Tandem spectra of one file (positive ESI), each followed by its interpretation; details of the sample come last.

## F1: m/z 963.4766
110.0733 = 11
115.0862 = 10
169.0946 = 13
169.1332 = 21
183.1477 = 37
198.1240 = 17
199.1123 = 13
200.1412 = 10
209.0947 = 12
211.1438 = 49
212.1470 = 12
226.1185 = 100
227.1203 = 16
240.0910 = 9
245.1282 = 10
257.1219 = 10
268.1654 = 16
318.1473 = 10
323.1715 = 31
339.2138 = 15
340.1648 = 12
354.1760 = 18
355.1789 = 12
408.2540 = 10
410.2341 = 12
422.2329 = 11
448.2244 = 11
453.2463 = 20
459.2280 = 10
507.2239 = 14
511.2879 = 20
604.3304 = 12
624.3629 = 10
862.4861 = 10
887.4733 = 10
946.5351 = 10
Low-mass fragments fit 115.0862 C5H11N2O+. Retention time: 305 s.

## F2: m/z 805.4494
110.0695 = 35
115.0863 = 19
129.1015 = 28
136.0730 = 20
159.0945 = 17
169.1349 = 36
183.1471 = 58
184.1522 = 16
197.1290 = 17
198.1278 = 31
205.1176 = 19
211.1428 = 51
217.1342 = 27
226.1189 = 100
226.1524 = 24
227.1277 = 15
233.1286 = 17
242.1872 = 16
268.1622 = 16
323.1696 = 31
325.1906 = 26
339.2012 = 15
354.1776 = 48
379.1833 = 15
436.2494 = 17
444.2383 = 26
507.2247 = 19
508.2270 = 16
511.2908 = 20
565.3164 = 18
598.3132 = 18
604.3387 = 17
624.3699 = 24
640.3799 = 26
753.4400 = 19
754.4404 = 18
Low-mass fragments fit 115.0863 C5H11N2O+. Retention time: 305 s.

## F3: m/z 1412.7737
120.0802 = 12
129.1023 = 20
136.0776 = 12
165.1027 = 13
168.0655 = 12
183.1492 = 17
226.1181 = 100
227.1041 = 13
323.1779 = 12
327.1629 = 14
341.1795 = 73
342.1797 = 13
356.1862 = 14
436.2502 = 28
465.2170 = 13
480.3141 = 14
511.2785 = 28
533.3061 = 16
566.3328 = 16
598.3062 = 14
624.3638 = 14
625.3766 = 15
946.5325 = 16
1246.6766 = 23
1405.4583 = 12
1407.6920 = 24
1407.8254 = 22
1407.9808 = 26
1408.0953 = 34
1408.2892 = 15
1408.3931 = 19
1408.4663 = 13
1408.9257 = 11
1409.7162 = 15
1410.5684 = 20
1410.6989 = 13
Low-mass fragments fit 168.0655 C8H10NO3+, 129.1023 C6H13N2O+, 120.0802 C8H10N+. Retention time: 310 s.

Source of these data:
Sample origin: Homo sapiens
Instrument: maXis
Material: breast milk
Extract: methanol-water (4:1)
Method: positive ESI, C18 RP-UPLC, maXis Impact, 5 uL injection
Clinical group: healthy
Repository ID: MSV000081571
